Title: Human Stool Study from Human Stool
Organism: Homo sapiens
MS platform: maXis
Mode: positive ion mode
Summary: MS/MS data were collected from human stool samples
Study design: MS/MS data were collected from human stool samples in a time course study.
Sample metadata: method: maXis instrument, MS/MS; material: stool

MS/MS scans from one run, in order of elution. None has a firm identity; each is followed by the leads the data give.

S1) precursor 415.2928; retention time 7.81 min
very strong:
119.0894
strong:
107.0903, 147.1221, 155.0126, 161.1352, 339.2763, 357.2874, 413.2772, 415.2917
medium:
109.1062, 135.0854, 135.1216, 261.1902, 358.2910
No annotation.

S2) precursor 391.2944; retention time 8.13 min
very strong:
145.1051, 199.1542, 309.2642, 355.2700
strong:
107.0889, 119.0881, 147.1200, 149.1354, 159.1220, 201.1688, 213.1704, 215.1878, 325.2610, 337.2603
Losses from the precursor: 3 H2O to 337.2603.

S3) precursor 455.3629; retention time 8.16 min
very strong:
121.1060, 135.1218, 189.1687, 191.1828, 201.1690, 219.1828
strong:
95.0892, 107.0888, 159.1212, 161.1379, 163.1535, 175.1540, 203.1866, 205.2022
Low-mass fragments fit 163.1535 C6H19N4O+.

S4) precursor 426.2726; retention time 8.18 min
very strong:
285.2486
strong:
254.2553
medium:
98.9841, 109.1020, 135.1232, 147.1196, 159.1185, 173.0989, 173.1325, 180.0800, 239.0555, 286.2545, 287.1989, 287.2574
Low-mass fragments fit 109.1020 C8H13+.

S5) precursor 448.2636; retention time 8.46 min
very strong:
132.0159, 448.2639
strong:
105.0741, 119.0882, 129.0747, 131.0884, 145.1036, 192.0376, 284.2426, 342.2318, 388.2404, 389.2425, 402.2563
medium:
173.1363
Losses from the precursor: CH2O2 to 402.2563, C2H4O2 to 388.2404.

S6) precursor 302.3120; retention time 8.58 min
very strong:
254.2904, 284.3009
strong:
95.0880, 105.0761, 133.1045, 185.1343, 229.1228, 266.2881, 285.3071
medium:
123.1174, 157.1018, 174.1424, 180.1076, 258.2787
Losses from the precursor: H2O to 284.3009.

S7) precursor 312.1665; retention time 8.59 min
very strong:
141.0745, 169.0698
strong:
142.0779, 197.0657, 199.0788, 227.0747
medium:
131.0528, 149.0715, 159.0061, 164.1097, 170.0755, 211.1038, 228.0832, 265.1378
Ion formula probably C16H26NO3S+.
Peaks: 131.0528 C6H11OS+ loss of C10H15NO2 | 141.0745 C8H13S+ loss of C8H13NO3 | 164.1097 C7H18NOS+ loss of C9H8O2 | 169.0698 C9H13OS+ loss of C7H13NO2 | 199.0788 C10H15O2S+ loss of C6H11NO | 227.0747 C11H15O3S+ loss of C5H11N | 228.0832 C14H14NS+ loss of C2H12O3

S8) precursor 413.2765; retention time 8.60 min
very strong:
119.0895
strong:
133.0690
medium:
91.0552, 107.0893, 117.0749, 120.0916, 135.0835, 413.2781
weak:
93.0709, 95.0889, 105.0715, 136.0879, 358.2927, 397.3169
Composition C23H38N2NaO3+; not identified further. This ion alone may not settle the call. Much of the strong signal is not assigned to this ion.

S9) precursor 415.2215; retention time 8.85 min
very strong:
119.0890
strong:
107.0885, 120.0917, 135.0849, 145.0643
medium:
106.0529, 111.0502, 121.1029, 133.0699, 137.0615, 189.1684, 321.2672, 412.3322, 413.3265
Ion formula probably C23H31N2O5+. Much of the strong signal is not assigned to this ion.

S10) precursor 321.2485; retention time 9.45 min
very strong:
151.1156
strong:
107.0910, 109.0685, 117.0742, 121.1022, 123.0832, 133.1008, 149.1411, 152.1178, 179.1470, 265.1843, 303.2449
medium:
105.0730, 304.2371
Losses from the precursor: C4H8 to 265.1843. Low-mass fragments fit 149.1411 C5H17N4O+, 121.1022 C9H13+.

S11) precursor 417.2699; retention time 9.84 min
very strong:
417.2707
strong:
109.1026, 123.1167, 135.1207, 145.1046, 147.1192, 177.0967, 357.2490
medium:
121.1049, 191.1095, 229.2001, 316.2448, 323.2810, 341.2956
Losses from the precursor: C2H4O2 to 357.2490. Low-mass fragments fit 109.1026 C8H13+.

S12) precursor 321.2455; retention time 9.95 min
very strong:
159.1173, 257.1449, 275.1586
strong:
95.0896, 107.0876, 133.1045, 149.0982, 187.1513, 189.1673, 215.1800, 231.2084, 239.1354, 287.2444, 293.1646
Ion formula probably C20H33O3+. A better scan would help confirm this. Much of the strong signal is not assigned to this ion.

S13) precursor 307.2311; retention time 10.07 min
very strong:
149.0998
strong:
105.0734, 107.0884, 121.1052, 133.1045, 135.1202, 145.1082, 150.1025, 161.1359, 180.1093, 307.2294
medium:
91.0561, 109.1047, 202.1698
Not annotated.

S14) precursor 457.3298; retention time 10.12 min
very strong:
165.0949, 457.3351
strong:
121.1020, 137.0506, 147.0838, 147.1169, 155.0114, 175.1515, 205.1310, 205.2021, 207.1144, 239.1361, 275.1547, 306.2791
Ion formula probably C29H45O4+. A better scan would help confirm this. Much of the strong signal is not assigned to this ion.

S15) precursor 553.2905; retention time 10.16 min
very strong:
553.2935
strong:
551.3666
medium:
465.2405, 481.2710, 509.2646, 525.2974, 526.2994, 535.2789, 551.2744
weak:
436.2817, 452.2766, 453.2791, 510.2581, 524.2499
Losses from the precursor: H2O to 535.2789, CO to 525.2974.

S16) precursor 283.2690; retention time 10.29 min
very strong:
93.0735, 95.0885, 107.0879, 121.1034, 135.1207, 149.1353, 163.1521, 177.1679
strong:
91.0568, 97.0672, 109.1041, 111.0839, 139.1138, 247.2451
No annotation.

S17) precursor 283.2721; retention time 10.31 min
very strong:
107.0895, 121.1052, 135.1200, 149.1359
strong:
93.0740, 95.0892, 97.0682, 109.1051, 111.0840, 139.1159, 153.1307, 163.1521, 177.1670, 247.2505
Losses from the precursor: 2 H2O to 247.2505.

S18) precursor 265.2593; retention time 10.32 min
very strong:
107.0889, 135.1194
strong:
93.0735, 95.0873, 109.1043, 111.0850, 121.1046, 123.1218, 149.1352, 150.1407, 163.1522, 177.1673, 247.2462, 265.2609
No confident match or formula.

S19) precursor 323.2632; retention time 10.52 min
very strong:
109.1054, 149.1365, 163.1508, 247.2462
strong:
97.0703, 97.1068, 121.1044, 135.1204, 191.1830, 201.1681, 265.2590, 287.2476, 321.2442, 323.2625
Unassigned.

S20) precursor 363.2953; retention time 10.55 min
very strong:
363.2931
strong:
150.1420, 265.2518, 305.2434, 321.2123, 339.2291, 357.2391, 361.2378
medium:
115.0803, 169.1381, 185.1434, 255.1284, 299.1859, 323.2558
No confident match or formula.

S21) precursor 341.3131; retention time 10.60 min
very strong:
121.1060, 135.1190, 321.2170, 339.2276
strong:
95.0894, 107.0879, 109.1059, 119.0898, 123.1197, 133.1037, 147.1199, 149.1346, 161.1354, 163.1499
No confident match or formula.

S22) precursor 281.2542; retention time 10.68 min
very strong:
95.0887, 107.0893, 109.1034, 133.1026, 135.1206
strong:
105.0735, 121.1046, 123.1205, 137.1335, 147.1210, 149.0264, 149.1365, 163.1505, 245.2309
No confident match or formula.

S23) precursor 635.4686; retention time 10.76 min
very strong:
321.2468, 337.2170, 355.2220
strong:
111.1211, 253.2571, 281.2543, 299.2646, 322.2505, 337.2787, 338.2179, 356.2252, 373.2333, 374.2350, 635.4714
Unknown.

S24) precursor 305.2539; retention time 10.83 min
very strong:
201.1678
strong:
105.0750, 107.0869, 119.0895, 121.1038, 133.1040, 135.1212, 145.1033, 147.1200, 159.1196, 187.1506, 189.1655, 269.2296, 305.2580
No confident match or formula.

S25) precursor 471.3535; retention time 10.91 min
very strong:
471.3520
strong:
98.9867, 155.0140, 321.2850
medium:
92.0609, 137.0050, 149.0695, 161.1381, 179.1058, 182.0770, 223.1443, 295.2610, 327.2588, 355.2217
No confident match or formula.

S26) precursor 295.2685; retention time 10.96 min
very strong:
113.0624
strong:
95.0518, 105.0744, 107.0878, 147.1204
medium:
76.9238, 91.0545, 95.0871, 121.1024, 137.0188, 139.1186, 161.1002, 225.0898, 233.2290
Low-mass fragments fit 95.0871 C7H11+.

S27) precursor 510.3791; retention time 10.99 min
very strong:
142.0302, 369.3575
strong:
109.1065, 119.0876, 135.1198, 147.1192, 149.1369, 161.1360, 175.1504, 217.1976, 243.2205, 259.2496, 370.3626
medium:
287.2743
Losses from the precursor: C2H8NO4P to 369.3575.

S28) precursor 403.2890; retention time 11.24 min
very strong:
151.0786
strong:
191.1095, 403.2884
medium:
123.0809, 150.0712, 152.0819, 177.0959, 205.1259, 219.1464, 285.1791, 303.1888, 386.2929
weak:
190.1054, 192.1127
Ion formula probably C25H39O4+. A better scan would help confirm this. Much of the strong signal is not assigned to this ion.

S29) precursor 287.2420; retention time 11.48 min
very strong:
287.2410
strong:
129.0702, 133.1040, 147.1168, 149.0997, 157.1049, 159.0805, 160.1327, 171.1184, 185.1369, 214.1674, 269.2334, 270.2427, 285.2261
Losses from the precursor: H2O to 269.2334.
